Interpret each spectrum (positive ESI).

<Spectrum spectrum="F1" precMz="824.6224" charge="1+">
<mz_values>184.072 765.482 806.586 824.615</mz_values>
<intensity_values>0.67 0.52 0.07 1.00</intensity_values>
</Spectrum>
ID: Ion C47H87NO8P+, likely [M+H]+ of C47H86NO8P; structure open. Eluted at 376 s.
Peak formulas, by exact mass: 184.072 C5H15NO4P+ | 806.586 C47H83O8P+• | 824.615 C47H87NO8P+ precursor

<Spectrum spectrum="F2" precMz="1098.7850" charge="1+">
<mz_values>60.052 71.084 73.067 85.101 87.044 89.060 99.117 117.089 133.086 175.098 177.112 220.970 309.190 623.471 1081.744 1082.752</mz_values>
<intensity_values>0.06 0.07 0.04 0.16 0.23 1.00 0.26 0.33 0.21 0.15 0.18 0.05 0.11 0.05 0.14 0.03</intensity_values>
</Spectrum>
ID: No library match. Formula: undetermined. Neutral losses: NH3 to 1081.744. Fragments with one fitting formula: 99.117 C7H15+, 89.060 C4H9O2+, 87.044 C4H7O2+, 85.101 C6H13+. Possible markers: 89.060 (polyethylene glycol unit). Eluted at 192 s.

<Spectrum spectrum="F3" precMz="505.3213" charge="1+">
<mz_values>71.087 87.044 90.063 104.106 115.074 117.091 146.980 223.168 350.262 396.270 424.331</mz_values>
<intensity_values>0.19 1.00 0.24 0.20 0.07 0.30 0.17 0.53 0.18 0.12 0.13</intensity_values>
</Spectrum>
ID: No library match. Formula: undetermined. Fragments with one fitting formula: 117.091 C6H13O2+, 104.106 C5H14NO+, 87.044 C4H7O2+. Possible markers: 104.106 (choline). Eluted at 189 s.

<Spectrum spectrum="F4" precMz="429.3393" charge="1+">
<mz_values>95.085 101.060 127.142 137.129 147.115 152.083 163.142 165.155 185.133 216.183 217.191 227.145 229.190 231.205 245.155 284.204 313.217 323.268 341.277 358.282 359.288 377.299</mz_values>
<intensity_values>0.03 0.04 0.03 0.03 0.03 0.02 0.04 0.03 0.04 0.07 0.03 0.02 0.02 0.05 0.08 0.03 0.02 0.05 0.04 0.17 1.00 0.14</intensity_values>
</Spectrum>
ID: Best ion formula, uncertain: C28H45O3+. Much of the strong signal is not assigned to this ion. Eluted at 155 s.

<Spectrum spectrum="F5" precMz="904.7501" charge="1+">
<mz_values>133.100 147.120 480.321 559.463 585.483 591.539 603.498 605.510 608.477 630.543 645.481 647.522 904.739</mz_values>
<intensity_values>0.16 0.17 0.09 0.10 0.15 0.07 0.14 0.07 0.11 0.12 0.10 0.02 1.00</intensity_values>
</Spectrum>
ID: Best ion formula, uncertain: C58H98NO6+. Eluted at 452 s.

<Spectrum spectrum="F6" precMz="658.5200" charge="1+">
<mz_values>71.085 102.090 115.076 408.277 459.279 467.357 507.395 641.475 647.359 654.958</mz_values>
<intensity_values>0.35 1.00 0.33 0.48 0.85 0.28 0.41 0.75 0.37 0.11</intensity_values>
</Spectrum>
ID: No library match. Formula: undetermined. Fragments with one fitting formula: 115.076 C6H11O2+, 71.085 C5H11+. Eluted at 235 s.

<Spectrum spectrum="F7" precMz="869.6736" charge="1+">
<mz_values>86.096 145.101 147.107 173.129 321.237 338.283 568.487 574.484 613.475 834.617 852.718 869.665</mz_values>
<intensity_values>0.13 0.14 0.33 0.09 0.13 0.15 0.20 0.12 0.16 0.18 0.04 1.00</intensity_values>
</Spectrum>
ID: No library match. Formula: undetermined. Fragments with one fitting formula: 145.101 C11H13+, 86.096 C5H12N+. Possible markers: 86.096 (leucine or isoleucine immonium). Eluted at 448 s.

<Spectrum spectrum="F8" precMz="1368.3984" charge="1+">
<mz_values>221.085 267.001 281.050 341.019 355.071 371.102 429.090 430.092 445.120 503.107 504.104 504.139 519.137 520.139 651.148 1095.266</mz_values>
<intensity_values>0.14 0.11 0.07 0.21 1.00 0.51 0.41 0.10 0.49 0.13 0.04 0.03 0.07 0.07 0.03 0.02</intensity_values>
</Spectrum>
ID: Reads as siloxane background ion. Eluted at 417 s.

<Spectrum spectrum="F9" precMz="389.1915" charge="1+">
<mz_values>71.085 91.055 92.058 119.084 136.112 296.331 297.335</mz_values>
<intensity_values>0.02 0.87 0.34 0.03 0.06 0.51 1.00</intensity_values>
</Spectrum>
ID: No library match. Formula: undetermined. Fragments with one fitting formula: 136.112 C9H14N+, 91.055 C7H7+. Possible markers: 91.055 (benzyl or tropylium). Eluted at 245 s.

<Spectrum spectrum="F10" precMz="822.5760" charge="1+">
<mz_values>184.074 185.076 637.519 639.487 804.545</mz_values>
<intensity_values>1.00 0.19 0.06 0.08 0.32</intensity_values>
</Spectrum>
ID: Likely the lipid PC 38:6;O (C46H80NO9P, [M+H]+). Eluted at 328 s.
Peak formulas, by exact mass: 184.074 C5H15NO4P+ | 639.487 C41H68O3P+

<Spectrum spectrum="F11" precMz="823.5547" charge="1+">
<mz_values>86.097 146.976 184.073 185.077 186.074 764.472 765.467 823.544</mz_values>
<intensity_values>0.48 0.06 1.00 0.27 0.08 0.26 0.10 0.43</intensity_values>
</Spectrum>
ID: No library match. Formula: undetermined. Neutral losses: C3H9N to 764.472. Fragments with one fitting formula: 86.097 C5H12N+. Eluted at 377 s.

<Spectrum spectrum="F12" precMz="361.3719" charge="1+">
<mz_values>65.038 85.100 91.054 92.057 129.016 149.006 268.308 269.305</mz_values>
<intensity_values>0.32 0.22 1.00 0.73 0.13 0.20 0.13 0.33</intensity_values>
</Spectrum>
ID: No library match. Formula: undetermined. Fragments with one fitting formula: 91.054 C7H7+, 65.038 C5H5+. Possible markers: 91.054 (benzyl or tropylium). Eluted at 288 s.

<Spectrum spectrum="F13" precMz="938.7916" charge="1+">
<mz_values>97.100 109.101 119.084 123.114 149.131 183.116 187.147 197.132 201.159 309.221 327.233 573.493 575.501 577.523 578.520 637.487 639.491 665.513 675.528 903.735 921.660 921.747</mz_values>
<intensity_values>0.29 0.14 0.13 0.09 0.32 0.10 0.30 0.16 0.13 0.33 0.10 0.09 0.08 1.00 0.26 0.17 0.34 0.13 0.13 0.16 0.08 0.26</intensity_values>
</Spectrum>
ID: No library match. Formula: undetermined. Fragments with one fitting formula: 109.101 C8H13+, 97.100 C7H13+. Eluted at 445 s.

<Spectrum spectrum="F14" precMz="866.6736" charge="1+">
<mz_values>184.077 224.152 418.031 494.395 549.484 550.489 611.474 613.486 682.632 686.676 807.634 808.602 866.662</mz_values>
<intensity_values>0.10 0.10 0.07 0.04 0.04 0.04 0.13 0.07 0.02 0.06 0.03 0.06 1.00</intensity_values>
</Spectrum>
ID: Best ion formula, uncertain: C48H93NNaO10+. Another ion of the same compound would help confirm this. Eluted at 430 s.
Peak formulas, by exact mass: 611.474 C32H67O10+ | 682.632 C42H84NO5+ | 866.662 C48H93NNaO10+ precursor

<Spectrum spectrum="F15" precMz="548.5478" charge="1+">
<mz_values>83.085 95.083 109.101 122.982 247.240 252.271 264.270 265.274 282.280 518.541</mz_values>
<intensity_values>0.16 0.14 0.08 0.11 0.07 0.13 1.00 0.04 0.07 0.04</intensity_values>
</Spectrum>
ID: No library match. Candidate ion formulas, none certain: C36H70NO2+ 0.39. Fragments with one fitting formula: 109.101 C8H13+, 83.085 C6H11+. Eluted at 406 s.

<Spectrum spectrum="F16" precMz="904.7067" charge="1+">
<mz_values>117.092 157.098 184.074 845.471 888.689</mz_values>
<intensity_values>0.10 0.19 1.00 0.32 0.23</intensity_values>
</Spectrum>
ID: Likely the lipid PS 44:0 (C50H98NO10P, [M+H]+). Eluted at 287 s.
Peak formulas, by exact mass: 117.092 C6H13O2+

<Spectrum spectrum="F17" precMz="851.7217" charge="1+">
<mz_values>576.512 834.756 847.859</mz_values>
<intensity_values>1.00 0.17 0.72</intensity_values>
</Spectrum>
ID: Best ion formula, uncertain: C53H96NaO6+. Eluted at 468 s.
Peak formulas, by exact mass: 576.512 C37H68O4+•

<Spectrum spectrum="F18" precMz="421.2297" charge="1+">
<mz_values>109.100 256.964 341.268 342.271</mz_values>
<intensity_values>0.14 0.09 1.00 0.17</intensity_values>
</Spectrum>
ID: Best ion formula, uncertain: C20H37O7S+. Eluted at 181 s.
Peak formulas, by exact mass: 341.268 C20H37O4+ loss of SO3

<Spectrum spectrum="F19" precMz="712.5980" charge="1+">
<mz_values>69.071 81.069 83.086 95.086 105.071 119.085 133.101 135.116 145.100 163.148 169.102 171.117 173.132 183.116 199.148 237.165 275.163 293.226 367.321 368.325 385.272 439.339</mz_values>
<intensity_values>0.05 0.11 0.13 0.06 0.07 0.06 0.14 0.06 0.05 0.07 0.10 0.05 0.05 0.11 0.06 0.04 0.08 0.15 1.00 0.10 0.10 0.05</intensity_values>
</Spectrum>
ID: Ion C45H78NO5+, likely [M+NH4]+ of C45H74O5; structure open. Eluted at 414 s.
Peak formulas, by exact mass: 69.071 C5H9+ | 81.069 C6H9+ | 83.086 C6H11+ | 95.086 C7H11+ | 105.071 C8H9+ | 119.085 C9H11+ | 133.101 C10H13+ | 135.116 C10H15+ | 145.100 C11H13+ | 163.148 C12H19+ | 169.102 C13H13+ | 171.117 C13H15+ | 173.132 C13H17+ | 183.116 C14H15+ | 199.148 C15H19+ | 237.165 C18H21+ | 275.163 C17H23O3+ | 293.226 C22H29+ | 367.321 C23H43O3+ | 385.272 C25H37O3+ | 439.339 C26H47O5+

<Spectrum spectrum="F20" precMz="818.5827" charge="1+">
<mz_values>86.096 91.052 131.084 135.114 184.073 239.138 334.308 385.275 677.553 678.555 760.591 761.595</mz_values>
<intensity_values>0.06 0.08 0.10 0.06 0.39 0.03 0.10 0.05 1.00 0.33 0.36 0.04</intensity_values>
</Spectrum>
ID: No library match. Formula: undetermined. Neutral losses: C2H8NO4P to 677.553. Fragments with one fitting formula: 86.096 C5H12N+. Eluted at 390 s.

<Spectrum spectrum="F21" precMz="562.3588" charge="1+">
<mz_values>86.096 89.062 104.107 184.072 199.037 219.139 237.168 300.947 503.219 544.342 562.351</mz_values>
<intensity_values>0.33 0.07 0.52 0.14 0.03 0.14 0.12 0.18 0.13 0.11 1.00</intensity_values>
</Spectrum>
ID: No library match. Formula: undetermined. Neutral losses: H2O to 544.342. Fragments with one fitting formula: 104.107 C5H14NO+, 86.096 C5H12N+. Possible markers: 104.107 (choline). Eluted at 203 s.

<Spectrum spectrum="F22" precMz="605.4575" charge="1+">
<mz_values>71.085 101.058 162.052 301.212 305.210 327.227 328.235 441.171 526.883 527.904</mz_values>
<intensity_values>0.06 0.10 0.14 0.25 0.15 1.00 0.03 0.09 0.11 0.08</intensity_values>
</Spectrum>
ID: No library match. Candidate ion formulas, none certain: C35H61N2O6+ 0.21. Fragments with one fitting formula: 71.085 C5H11+. Eluted at 282 s.

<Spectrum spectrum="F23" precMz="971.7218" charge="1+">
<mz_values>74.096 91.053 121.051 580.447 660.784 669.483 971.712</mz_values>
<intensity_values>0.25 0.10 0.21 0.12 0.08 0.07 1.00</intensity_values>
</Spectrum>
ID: Best ion formula, uncertain: C63H96NaO6+. Another ion of the same compound would help confirm this. Eluted at 450 s.

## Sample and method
Instrument: 6560 Q-TOF LC/MS
Study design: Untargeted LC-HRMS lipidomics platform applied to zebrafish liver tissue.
Run type: pooled QC
Project: Lipidomics of zebrafish liver tissues
Accession: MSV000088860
